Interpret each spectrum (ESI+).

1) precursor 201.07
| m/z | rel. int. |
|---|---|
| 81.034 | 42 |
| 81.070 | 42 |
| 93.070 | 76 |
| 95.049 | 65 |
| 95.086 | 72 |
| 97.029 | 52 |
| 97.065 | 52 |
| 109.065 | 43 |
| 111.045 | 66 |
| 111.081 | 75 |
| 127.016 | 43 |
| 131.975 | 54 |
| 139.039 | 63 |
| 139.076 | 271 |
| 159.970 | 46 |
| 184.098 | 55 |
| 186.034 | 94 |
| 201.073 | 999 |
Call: Fragments with one fitting formula: 139.076 C8H11O2+, 111.081 C7H11O+, 111.045 C6H7O2+, 109.065 C7H9O+, 97.065 C6H9O+, 97.029 C5H5O2+, 95.086 C7H11+, 95.049 C6H7O+, 93.070 C7H9+, 81.070 C6H9+, 81.034 C5H5O+. No confident formula. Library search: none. Eluted at 1.0 min.

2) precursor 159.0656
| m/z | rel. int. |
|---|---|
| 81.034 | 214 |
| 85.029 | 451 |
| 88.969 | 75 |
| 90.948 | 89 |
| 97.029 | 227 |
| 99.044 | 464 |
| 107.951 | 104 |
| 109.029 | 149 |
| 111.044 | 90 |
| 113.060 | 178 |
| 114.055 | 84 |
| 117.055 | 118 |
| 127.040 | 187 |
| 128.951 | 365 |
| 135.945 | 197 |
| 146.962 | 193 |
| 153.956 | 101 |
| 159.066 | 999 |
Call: Fragments with one fitting formula: 117.055 C5H9O3+, 114.055 C5H8NO2+, 113.060 C6H9O2+, 111.044 C6H7O2+, 99.044 C5H7O2+, 97.029 C5H5O2+, 85.029 C4H5O2+, 81.034 C5H5O+. No confident formula. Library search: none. Eluted at 1.0 min.

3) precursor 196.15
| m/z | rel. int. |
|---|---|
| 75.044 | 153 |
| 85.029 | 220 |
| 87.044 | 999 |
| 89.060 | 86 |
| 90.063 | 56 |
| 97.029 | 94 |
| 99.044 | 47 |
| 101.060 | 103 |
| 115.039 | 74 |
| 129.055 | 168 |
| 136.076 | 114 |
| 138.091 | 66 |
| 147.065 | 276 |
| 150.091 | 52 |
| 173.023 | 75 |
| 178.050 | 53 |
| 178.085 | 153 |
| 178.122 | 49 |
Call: No confident formula. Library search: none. Eluted at 1.0 min.

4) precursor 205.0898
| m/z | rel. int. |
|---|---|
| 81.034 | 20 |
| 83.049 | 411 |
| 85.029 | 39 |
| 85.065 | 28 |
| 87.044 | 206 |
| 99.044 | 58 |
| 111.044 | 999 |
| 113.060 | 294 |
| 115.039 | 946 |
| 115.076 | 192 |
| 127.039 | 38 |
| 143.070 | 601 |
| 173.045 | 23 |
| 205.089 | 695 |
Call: Fragments with one fitting formula: 143.070 C7H11O3+, 115.076 C6H11O2+, 115.039 C5H7O3+, 113.060 C6H9O2+, 99.044 C5H7O2+, 87.044 C4H7O2+, 83.049 C5H7O+. No confident formula. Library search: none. Eluted at 1.0 min.

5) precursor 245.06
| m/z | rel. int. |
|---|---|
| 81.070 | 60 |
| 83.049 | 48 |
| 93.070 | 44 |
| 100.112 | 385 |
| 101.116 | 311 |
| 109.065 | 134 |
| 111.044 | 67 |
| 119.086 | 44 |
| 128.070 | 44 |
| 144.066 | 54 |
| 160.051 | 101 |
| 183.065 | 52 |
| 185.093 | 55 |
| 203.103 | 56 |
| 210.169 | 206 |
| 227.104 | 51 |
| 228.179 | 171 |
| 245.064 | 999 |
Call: Fragments with one fitting formula: 144.066 C6H10NO3+, 128.070 C6H10NO2+, 111.044 C6H7O2+, 109.065 C7H9O+, 93.070 C7H9+, 83.049 C5H7O+, 81.070 C6H9+. No confident formula. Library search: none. Eluted at 1.1 min.

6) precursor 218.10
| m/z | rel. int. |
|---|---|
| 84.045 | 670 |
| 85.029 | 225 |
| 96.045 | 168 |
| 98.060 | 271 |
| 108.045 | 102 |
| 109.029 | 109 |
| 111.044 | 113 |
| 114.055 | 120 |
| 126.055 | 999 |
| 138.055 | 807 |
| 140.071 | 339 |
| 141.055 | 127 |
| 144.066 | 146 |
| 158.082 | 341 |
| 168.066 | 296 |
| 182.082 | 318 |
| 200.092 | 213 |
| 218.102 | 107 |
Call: Fragments with one fitting formula: 144.066 C6H10NO3+. No confident formula. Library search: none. Eluted at 1.1 min.

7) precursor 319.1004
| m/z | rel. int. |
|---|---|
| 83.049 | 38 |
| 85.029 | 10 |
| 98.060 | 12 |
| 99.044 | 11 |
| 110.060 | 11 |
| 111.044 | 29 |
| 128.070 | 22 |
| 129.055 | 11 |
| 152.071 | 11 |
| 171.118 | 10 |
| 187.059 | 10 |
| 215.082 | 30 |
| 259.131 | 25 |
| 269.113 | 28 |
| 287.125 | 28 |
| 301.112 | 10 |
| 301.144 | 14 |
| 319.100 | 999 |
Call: Fragments with one fitting formula: 152.071 C8H10NO2+, 129.055 C6H9O3+, 111.044 C6H7O2+, 110.060 C6H8NO+, 99.044 C5H7O2+, 98.060 C5H8NO+, 85.029 C4H5O2+, 83.049 C5H7O+. No confident formula. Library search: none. Eluted at 1.1 min.

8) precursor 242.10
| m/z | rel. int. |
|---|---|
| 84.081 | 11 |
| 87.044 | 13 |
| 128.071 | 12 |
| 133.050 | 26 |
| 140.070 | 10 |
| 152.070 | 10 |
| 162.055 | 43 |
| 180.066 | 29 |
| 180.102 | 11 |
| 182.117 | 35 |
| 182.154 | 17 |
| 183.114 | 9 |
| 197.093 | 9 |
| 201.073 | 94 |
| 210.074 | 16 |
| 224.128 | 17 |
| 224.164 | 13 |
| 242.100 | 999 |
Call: Fragments with one fitting formula: 133.050 C5H9O4+, 128.071 C6H10NO2+, 87.044 C4H7O2+, 84.081 C5H10N+. No confident formula. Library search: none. Eluted at 1.1 min.

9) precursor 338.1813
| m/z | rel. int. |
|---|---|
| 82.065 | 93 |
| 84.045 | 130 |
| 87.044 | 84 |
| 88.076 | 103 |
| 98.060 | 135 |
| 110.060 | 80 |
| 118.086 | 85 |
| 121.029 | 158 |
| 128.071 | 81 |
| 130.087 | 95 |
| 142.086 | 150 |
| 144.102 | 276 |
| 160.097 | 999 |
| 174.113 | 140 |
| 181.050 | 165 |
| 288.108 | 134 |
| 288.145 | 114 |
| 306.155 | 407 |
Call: Fragments with one fitting formula: 174.113 C8H16NO3+, 160.097 C7H14NO3+, 144.102 C7H14NO2+, 142.086 C7H12NO2+, 130.087 C6H12NO2+, 128.071 C6H10NO2+, 118.086 C5H12NO2+, 110.060 C6H8NO+, 98.060 C5H8NO+, 88.076 C4H10NO+, 87.044 C4H7O2+, 84.045 C4H6NO+, 82.065 C5H8N+. No confident formula. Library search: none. Eluted at 1.1 min.

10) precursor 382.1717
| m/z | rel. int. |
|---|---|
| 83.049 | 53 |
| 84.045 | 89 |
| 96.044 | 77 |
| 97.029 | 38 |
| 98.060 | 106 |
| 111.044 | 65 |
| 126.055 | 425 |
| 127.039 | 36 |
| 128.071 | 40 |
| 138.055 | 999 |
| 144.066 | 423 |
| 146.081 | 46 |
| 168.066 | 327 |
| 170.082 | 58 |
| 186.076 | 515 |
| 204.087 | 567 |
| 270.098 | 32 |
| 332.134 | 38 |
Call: Fragments with one fitting formula: 170.082 C8H12NO3+, 168.066 C8H10NO3+, 144.066 C6H10NO3+, 138.055 C7H8NO2+, 126.055 C6H8NO2+, 111.044 C6H7O2+, 98.060 C5H8NO+, 96.044 C5H6NO+, 84.045 C4H6NO+, 83.049 C5H7O+. No confident formula. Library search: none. Eluted at 1.1 min.

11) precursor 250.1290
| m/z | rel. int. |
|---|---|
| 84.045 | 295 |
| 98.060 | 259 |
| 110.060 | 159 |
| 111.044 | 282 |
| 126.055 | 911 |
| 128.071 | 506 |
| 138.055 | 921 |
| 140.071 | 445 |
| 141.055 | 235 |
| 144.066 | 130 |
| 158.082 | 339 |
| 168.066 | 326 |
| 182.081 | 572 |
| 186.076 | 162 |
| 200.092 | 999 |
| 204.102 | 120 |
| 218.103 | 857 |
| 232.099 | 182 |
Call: Fragments with one fitting formula: 158.082 C7H12NO3+, 144.066 C6H10NO3+, 128.071 C6H10NO2+, 98.060 C5H8NO+, 84.045 C4H6NO+. Possible markers: 84.045 (glutamate or glutamine fragment). No confident formula. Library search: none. Eluted at 1.1 min.

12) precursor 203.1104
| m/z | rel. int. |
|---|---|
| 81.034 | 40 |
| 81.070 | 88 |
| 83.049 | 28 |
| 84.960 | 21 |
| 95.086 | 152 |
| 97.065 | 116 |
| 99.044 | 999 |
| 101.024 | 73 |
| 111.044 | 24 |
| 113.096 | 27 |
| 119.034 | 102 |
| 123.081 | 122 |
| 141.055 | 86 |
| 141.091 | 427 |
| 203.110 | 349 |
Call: Fragments with one fitting formula: 141.091 C8H13O2+, 99.044 C5H7O2+, 97.065 C6H9O+, 95.086 C7H11+, 81.070 C6H9+. No confident formula. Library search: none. Eluted at 1.1 min.

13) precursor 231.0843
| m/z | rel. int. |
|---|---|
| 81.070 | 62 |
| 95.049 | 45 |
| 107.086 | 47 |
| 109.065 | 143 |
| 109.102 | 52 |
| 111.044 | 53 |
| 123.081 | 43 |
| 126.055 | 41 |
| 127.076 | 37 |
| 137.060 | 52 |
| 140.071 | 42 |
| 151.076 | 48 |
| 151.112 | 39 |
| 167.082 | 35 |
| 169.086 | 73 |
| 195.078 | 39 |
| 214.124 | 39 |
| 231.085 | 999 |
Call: Fragments with one fitting formula: 140.071 C7H10NO2+, 126.055 C6H8NO2+, 107.086 C8H11+, 95.049 C6H7O+, 81.070 C6H9+. No confident formula. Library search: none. Eluted at 1.1 min.

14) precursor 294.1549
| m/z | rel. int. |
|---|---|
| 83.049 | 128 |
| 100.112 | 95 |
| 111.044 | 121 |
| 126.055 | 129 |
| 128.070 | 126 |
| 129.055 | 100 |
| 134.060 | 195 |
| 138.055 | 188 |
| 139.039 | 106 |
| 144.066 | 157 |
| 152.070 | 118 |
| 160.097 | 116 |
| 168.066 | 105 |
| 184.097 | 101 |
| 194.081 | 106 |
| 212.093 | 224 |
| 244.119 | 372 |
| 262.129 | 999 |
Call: Fragments with one fitting formula: 160.097 C7H14NO3+, 144.066 C6H10NO3+, 129.055 C6H9O3+, 128.070 C6H10NO2+, 100.112 C6H14N+, 83.049 C5H7O+. No confident formula. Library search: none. Eluted at 1.1 min.

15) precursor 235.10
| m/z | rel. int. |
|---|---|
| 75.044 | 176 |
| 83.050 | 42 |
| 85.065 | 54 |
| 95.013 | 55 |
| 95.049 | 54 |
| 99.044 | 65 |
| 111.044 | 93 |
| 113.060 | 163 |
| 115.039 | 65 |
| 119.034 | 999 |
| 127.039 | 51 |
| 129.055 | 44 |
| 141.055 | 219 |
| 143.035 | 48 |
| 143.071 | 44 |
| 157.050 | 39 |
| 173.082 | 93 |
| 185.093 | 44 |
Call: Fragments with one fitting formula: 173.082 C8H13O4+, 119.034 C4H7O4+, 115.039 C5H7O3+, 113.060 C6H9O2+, 99.044 C5H7O2+, 85.065 C5H9O+, 75.044 C3H7O2+. No confident formula. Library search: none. Eluted at 1.1 min.

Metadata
Source given for the study: environmental samples
MS platform: Q Exactive
Preparation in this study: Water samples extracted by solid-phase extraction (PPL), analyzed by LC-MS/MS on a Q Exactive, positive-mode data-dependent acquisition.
Setting: coral reef, Moorea
Extract: solid-phase extraction (PPL)
Material: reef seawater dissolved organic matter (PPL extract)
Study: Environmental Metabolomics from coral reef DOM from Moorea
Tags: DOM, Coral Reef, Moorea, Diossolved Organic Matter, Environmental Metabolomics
